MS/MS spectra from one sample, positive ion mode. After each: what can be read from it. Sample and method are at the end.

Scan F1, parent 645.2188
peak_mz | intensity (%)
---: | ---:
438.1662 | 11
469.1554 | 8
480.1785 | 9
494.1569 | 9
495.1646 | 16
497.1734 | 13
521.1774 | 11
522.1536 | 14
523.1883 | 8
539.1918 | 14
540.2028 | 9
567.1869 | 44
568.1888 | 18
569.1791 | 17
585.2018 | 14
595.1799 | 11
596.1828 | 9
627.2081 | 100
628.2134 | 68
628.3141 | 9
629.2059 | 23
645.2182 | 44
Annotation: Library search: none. Candidate ion formulas, none certain: C30H37ClF3N2O8+ 0.33. Neutral losses: H2O to 627.2081. RT = 7.1 min

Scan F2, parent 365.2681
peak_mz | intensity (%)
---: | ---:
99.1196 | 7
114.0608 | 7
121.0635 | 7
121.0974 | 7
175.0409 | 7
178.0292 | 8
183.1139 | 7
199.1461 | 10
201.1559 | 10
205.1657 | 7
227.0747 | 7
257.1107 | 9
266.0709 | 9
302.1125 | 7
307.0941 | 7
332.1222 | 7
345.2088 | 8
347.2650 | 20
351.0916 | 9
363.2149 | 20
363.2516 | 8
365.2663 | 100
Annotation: Best ion formula, uncertain: C22H37O4+. A better scan would help confirm this. RT = 7.5 min

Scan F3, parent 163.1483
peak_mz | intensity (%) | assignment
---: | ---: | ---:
79.0544 | 24 | C6H7+
81.0698 | 17 | C6H9+
96.0450 | 2 | 
99.0420 | 7 | 
107.0863 | 44 | C8H11+
117.0522 | 4 | 
121.1005 | 3 | C9H13+
127.0368 | 3 | 
133.1037 | 6 | 
161.0325 | 11 | 
163.1484 | 100 | C12H19+ precursor
Annotation: Composition C12H19+; not identified further. A better scan would help confirm this. RT = 7.9 min

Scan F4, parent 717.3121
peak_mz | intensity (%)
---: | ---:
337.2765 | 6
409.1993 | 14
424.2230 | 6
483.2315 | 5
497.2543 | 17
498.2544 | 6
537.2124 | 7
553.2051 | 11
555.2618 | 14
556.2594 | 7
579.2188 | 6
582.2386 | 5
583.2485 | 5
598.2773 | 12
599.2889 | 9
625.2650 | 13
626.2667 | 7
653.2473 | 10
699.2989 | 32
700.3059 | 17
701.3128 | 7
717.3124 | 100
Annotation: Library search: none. Candidate ion formulas, none certain: C36H44F3N4O8+ 0.49. RT = 8.1 min

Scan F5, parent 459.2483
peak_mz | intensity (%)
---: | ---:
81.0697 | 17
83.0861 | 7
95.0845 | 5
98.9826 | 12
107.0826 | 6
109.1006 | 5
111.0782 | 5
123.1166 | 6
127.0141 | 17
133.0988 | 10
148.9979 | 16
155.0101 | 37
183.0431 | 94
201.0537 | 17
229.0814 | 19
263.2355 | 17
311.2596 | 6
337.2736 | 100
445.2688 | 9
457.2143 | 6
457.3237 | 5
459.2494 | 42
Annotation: Best ion formula, uncertain: C21H41NaO7P+. A better scan would help confirm this. RT = 8.2 min

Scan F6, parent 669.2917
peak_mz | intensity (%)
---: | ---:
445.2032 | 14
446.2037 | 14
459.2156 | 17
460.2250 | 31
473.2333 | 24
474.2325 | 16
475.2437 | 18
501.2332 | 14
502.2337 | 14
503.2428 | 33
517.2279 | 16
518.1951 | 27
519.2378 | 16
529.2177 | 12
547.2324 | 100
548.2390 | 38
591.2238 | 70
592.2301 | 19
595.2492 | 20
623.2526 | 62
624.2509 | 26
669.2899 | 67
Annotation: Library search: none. Candidate ion formulas, none certain: C37H41N4O8+ 0.08. RT = 8.3 min

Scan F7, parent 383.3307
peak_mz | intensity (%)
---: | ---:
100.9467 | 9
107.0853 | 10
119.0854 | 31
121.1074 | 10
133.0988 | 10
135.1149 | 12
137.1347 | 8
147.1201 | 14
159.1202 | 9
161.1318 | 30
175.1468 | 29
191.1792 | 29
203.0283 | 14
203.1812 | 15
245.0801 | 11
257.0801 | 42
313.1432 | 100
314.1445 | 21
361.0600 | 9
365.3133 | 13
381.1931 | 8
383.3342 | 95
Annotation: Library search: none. No formula scored well. Fragments with one fitting formula: 161.1318 C12H17+, 119.0854 C9H11+, 107.0853 C8H11+. RT = 8.5 min

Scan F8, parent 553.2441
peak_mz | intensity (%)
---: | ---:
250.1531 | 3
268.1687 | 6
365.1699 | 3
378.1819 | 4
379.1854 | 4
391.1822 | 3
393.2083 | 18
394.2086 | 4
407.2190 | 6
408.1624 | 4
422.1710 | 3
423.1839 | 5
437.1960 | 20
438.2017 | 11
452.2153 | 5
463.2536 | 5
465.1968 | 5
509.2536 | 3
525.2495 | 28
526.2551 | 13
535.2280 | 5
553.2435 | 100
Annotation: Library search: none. No formula scored well. Neutral losses: CO to 525.2495, CO2 to 509.2536. RT = 8.6 min

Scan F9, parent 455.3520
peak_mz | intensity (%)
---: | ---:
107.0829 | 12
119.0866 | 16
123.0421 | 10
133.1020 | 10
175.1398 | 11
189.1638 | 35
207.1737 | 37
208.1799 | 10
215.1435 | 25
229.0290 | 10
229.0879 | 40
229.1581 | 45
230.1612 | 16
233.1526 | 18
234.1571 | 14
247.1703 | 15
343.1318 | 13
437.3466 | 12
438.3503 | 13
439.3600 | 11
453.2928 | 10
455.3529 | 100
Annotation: Ion C30H47O3+, likely [M+H]+ of C30H46O3; structure open. RT = 8.7 min

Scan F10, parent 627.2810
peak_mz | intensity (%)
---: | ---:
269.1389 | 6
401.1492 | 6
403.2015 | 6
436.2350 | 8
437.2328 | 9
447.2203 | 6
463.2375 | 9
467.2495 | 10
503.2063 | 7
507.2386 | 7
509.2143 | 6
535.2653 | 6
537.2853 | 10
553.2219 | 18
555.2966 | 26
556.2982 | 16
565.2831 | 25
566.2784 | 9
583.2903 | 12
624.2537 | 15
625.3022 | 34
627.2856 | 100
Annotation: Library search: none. No formula scored well. Neutral losses: CO2 to 583.2903. RT = 8.8 min

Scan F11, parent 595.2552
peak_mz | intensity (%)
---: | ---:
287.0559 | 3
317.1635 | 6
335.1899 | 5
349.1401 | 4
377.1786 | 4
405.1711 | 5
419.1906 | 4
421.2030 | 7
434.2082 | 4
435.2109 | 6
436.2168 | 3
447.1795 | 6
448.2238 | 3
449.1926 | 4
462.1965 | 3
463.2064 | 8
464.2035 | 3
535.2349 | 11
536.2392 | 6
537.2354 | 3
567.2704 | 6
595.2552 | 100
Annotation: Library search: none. No formula scored well. Neutral losses: C2H4O2 to 535.2349. RT = 8.8 min

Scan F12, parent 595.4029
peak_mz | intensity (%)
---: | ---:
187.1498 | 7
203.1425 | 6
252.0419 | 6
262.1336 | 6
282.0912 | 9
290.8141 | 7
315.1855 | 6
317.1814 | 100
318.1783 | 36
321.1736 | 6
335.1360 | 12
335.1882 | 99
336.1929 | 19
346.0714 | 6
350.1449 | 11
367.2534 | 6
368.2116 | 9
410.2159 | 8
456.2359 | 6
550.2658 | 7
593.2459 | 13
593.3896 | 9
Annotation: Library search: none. No formula scored well. RT = 8.9 min

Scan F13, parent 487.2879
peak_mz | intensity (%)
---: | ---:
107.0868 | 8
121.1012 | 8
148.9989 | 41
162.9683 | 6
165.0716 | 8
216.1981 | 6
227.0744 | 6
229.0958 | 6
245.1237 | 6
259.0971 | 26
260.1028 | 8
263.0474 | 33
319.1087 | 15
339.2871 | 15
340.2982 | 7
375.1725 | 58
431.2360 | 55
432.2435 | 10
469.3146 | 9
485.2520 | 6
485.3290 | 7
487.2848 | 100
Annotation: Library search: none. No formula scored well. Fragments with one fitting formula: 121.1012 C9H13+. RT = 8.9 min

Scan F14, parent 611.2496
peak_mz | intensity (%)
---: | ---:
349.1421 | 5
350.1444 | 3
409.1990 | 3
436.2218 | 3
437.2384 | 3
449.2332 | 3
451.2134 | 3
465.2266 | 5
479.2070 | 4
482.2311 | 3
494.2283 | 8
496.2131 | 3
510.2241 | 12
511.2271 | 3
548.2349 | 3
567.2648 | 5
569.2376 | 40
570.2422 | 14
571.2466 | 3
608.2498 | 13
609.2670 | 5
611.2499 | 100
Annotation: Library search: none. No formula scored well. Neutral losses: C2H2O to 569.2376, C5H8O4 to 479.2070. RT = 9.0 min

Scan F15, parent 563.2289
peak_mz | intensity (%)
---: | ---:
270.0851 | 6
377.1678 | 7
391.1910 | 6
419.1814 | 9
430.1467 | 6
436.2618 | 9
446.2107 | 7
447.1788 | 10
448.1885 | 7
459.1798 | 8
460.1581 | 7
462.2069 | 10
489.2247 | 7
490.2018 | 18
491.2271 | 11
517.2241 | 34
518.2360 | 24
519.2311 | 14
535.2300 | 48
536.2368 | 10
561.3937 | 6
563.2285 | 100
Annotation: Best ion formula, uncertain: C33H31N4O5+. A better scan would help confirm this. RT = 9.0 min

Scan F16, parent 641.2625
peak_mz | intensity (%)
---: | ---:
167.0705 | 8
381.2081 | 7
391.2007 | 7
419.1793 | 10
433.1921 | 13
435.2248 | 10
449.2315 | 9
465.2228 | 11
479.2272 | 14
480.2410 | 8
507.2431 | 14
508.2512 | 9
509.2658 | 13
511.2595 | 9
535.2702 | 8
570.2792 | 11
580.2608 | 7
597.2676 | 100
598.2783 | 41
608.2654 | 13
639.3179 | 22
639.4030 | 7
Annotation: Best ion formula, uncertain: C35H37N4O8+. A better scan would help confirm this. RT = 9.1 min

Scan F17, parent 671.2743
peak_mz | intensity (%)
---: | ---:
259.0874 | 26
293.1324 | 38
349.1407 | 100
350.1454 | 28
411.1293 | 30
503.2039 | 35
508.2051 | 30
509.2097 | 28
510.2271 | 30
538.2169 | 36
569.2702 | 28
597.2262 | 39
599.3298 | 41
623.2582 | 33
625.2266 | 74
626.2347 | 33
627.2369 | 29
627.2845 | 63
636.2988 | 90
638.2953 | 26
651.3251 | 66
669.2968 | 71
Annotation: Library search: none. No formula scored well. Neutral losses: CO2 to 627.2845. RT = 9.1 min

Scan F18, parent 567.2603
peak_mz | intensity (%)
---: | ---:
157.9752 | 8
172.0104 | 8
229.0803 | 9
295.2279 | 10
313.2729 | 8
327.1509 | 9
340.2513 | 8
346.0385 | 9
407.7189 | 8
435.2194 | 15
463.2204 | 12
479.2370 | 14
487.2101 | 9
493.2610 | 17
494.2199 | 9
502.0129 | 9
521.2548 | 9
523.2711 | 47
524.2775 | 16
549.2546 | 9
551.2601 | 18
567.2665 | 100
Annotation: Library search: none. No formula scored well. Neutral losses: CO2 to 523.2711, CH2O2 to 521.2548, C2H2O3 to 493.2610. RT = 9.2 min

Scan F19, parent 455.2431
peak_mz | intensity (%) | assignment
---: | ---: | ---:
91.0539 | 100 | C7H7+
92.0577 | 10 | 
99.1159 | 3 | 
111.1158 | 39 | C8H15+
119.0860 | 3 | 
127.1104 | 4 | 
129.0703 | 3 | 
133.0999 | 3 | 
147.0431 | 4 | 
149.0240 | 4 | 
185.1279 | 4 | 
189.1585 | 3 | 
199.1688 | 9 | C12H23O2+
219.1740 | 4 | C15H23O+
229.0842 | 3 | 
235.0957 | 13 | C13H15O4+
257.0793 | 7 | 
421.3509 | 3 | 
422.3545 | 3 | 
439.3586 | 8 | 
453.2592 | 9 | 
453.3249 | 5 | 
Annotation: Ion C27H35O6+, likely [M+H]+ of C27H34O6; structure open. RT = 9.3 min.
Structure candidates for C27H34O6 [M+H]+, most likely first: CC(C)C(=O)OCC(C)(C)C(OC(=O)c1ccccc1C(=O)OCc1ccccc1)C(C)C: 31%; CCC(OC(=O)c1ccccc1C(=O)OCc1ccccc1)C(C)C(C)(C)OC(=O)C(C)C: 8%; CCC(OC(=O)C(C)C)C(C)C(C)(C)OC(=O)c1ccccc1C(=O)OCc1ccccc1: 7%; CC(C)C(=O)OC(C)(C)CC(C)(C)COC(=O)c1ccccc1C(=O)OCc1ccccc1: 5%; CC(COC(=O)C(C)C)CC(C)(C)COC(=O)c1ccccc1C(=O)OCc1ccccc1: 4%; other: 45%

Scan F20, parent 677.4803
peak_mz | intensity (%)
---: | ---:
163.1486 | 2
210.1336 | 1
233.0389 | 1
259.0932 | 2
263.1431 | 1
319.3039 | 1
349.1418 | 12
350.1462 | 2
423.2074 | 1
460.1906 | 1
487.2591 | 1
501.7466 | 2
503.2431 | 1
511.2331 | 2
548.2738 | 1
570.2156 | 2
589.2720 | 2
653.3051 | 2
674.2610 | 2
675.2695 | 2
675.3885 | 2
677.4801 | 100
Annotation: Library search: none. No formula scored well. Fragments with one fitting formula: 163.1486 C12H19+. RT = 9.4 min

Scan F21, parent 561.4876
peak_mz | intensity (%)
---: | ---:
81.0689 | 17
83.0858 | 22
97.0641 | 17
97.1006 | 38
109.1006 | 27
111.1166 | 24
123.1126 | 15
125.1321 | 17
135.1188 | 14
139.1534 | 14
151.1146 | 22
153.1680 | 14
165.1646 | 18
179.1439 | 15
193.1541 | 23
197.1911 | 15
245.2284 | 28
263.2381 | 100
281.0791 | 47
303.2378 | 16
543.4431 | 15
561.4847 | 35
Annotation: Composition C36H65O4+; not identified further. RT = 9.5 min

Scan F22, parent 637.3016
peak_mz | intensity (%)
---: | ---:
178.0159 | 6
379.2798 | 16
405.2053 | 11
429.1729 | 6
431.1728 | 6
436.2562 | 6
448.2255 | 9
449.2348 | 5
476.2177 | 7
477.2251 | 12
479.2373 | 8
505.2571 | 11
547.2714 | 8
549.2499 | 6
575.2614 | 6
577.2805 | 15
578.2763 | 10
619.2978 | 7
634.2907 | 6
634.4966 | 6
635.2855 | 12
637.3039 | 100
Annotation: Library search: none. No formula scored well. Neutral losses: C2H4O2 to 577.2805, C5H8O4 to 505.2571. RT = 9.5 min

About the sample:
Species: Citrus sinensis
Mass spectrometer: maXis 4G
Preparation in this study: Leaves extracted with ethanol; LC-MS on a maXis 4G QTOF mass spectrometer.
Sample metadata: material: leaf; method: maXis 4G LC-MS; extract: ethanol
Data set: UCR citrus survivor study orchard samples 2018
